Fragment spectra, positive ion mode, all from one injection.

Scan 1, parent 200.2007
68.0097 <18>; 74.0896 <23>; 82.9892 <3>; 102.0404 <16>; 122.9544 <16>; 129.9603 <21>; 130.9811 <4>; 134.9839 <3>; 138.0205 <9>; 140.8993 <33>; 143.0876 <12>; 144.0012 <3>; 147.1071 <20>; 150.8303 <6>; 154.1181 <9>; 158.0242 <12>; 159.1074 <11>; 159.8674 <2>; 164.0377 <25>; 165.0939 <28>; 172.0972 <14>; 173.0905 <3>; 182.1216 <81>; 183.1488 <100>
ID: Ion formula probably C12H26NO+. Much of the strong signal is not assigned to this ion. RT = 17.0 min

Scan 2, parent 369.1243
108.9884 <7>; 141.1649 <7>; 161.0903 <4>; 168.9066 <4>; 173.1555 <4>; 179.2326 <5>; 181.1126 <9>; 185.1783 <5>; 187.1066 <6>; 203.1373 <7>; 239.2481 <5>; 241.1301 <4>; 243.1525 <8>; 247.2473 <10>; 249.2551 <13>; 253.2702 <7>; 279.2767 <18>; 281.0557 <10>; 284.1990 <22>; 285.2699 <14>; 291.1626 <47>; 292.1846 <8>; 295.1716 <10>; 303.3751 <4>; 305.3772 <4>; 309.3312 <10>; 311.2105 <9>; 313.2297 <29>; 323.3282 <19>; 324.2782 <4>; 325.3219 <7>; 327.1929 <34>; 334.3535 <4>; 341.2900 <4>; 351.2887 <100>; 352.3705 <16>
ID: Ion formula probably C21H22O4P+. A better scan would help confirm this. RT = 17.0 min

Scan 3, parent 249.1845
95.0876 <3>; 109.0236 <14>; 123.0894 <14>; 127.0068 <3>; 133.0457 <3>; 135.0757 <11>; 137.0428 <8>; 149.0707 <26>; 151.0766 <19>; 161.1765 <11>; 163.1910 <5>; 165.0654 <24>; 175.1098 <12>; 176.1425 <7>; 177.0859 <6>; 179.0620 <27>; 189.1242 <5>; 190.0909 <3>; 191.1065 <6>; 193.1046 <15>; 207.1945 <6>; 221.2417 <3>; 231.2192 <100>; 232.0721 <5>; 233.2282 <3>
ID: Ion formula probably C16H25O2+. A better scan would help confirm this. Much of the strong signal is not assigned to this ion. RT = 17.0 min

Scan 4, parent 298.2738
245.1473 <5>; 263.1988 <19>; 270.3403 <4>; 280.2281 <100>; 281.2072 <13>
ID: Composition C18H36NO2+; not identified further. Much of the strong signal is not assigned to this ion. RT = 17.1 min

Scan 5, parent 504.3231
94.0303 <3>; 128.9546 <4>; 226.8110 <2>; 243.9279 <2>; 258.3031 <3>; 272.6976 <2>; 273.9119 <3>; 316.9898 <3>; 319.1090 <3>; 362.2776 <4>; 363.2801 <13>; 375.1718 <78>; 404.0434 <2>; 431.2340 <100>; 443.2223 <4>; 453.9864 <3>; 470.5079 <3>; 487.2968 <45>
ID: Ion formula probably C29H47NO4P+. RT = 17.1 min.
Assigned peaks: 487.2968 = C29H44O4P+ | 431.2340 = C25H36O4P+ | 375.1718 = C21H28O4P+
Structure candidates for C29H43O4P [M+NH4]+, most likely first: CC(C)(C)c1cc2c(c(C(C)(C)C)c1)OP(=O)(O)Oc1c(cc(C(C)(C)C)cc1C(C)(C)C)C2 47% | none of these 53%

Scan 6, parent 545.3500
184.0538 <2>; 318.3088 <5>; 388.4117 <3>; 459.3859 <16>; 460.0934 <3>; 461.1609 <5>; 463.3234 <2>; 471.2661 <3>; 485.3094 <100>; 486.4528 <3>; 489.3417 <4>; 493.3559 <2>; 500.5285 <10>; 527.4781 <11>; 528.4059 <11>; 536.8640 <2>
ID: Ion formula probably C31H50N2O4P+. This ion alone may not settle the call. RT = 17.1 min

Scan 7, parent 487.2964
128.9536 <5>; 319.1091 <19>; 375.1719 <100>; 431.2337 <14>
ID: [M+H]+ of C29H43O4P; best candidate, uncertain: CC(C)(C)c1cc2c(c(C(C)(C)C)c1)OP(=O)(O)Oc1c(cc(C(C)(C)C)cc1C(C)(C)C)C2. Likely class: Organic phosphoric acids and derivatives. RT = 17.3 min.
Assigned peaks: 431.2337 = C25H36O4P+ | 375.1719 = C21H28O4P+ | 319.1091 = C17H20O4P+
Structure candidates for C29H43O4P [M+H]+, most likely first: CC(C)(C)c1cc2c(c(C(C)(C)C)c1)OP(=O)(O)Oc1c(cc(C(C)(C)C)cc1C(C)(C)C)C2 51% | CC(C)(C)c1ccc2c(C(C)(C)C)c1Cc1c(C(C)(C)C)ccc(c1C(C)(C)C)OP(=O)(O)O2 4% | COP1(=O)Oc2c(cc(C(C)(C)C)cc2C(C)(C)C)-c2cc(C(C)(C)C)cc(C(C)(C)C)c2O1 4% | CC(C)(C)c1cc2c(c(C(C)(C)C)c1)Cc1c(cc(C(C)(C)C)cc1C(C)(C)C)OP(=O)(O)O2 4% | none of these 37%

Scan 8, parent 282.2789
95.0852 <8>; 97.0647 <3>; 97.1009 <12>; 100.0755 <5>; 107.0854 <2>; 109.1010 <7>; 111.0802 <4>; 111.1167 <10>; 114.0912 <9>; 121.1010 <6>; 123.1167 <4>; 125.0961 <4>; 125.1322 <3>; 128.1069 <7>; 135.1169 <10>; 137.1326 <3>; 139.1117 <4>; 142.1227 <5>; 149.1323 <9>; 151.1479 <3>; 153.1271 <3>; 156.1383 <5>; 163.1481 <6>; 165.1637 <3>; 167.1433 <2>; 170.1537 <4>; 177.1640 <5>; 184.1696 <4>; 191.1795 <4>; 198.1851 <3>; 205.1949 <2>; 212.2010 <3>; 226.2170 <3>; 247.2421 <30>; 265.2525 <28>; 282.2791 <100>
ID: A weak lead: FA 18:1 amide, C18H35NO, [M+H]+. RT = 17.3 min.
Assigned peaks: 282.2791 = precursor | 265.2525 = C18H33O+ | 247.2421 = C18H31+ | 226.2170 = C14H28NO+ | 212.2010 = C13H26NO+ | 205.1949 = C15H25+ | 198.1851 = C12H24NO+ | 184.1696 = C11H22NO+ | 170.1537 = C10H20NO+ | 167.1433 = C11H19O+ | 165.1637 = C12H21+ | 156.1383 = C9H18NO+ | 153.1271 = C10H17O+ | 151.1479 = C11H19+ | 149.1323 = C11H17+ | 142.1227 = C8H16NO+ | 139.1117 = C9H15O+ | 137.1326 = C10H17+ | 135.1169 = C10H15+ | 128.1069 = C7H14NO+ | 125.1322 = C9H17+ | 125.0961 = C8H13O+ | 123.1167 = C9H15+ | 121.1010 = C9H13+ | 114.0912 = C6H12NO+ | 111.1167 = C8H15+ | 111.0802 = C7H11O+ | 109.1010 = C8H13+ | 107.0854 = C8H11+ | 100.0755 = C5H10NO+ | 97.1009 = C7H13+ | 97.0647 = C6H9O+ | 95.0852 = C7H11+

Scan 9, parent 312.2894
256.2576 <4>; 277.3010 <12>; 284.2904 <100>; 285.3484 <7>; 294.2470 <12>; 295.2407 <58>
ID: Ion formula probably C19H38NO2+. RT = 17.4 min

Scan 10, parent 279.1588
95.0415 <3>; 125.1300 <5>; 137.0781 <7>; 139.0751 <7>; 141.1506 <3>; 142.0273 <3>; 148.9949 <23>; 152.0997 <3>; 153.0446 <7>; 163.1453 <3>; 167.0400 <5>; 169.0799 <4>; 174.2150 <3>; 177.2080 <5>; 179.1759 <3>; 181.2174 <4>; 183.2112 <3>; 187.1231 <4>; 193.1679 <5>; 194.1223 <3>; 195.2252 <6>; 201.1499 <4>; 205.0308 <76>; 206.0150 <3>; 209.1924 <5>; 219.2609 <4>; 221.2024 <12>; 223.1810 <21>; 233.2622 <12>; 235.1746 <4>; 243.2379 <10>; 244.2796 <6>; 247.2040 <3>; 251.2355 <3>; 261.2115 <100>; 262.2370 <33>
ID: Composition C16H23O4+; not identified further. A better scan would help confirm this. Much of the strong signal is not assigned to this ion. RT = 17.5 min

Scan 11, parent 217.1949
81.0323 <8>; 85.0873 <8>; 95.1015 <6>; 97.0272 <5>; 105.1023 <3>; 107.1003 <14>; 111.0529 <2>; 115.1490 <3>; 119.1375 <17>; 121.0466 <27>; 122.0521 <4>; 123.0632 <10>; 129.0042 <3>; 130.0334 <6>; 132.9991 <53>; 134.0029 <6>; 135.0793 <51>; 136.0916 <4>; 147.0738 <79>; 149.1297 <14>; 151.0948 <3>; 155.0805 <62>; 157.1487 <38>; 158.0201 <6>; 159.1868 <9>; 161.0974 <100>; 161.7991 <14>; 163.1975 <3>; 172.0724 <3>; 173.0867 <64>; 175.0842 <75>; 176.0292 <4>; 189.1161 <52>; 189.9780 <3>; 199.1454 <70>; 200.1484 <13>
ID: Composition C16H25+; not identified further. A better scan would help confirm this. Much of the strong signal is not assigned to this ion. RT = 17.5 min

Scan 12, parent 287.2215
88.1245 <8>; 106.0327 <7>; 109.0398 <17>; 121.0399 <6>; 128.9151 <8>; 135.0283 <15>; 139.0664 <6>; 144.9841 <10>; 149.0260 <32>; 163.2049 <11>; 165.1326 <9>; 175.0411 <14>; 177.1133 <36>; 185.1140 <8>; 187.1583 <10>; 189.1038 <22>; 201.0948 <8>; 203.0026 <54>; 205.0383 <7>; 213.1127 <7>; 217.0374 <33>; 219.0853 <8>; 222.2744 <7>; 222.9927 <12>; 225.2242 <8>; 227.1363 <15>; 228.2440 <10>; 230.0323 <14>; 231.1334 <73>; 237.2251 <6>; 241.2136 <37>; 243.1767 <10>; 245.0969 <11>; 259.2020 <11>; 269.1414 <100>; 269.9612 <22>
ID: Ion formula probably C16H31O4+. A better scan would help confirm this. Much of the strong signal is not assigned to this ion. RT = 17.5 min

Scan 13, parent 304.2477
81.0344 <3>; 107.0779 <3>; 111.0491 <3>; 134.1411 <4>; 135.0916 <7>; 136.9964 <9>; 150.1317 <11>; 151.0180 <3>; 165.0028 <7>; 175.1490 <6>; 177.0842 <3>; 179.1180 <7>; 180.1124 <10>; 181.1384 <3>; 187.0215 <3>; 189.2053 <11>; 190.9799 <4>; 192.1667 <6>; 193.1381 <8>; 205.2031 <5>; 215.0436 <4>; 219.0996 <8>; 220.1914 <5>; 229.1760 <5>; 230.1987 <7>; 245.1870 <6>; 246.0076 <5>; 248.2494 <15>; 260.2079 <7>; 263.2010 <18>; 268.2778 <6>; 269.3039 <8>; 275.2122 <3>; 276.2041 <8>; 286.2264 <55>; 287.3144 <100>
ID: Ion formula probably C16H34NO4+. A better scan would help confirm this. Much of the strong signal is not assigned to this ion. RT = 17.6 min

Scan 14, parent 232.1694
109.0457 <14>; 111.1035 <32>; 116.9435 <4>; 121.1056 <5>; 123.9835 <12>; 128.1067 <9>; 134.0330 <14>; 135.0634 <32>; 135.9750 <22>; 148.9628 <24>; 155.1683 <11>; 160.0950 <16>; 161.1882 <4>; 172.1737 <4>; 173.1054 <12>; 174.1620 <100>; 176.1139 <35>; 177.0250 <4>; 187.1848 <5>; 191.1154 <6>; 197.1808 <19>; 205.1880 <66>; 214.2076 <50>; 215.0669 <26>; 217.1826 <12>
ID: Ion formula probably C15H22NO+. Much of the strong signal is not assigned to this ion. RT = 17.7 min

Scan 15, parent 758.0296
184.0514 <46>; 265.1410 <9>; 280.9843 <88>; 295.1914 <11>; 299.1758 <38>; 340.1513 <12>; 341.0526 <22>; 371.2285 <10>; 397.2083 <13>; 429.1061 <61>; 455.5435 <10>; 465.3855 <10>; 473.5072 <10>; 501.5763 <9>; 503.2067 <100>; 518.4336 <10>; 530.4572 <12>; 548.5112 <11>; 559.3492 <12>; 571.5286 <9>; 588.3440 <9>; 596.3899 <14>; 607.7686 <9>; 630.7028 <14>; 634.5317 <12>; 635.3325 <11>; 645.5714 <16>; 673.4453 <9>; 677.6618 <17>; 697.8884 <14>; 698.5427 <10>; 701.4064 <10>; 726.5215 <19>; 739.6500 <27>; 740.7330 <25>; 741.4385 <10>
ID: Reads as siloxane background ion. A better scan would help confirm this. RT = 17.9 min

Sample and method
Sample origin: Homo sapiens
Mass spectrometer: LTQ Orbitrap Velos
Preparation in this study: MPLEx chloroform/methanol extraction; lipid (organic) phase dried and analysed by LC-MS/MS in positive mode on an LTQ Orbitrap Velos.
Treatment: MERS-CoV expressing RFP infection
Time: 18 hours
Material: Calu-3 2B4 cells
Method: lipidomics, positive mode
Study: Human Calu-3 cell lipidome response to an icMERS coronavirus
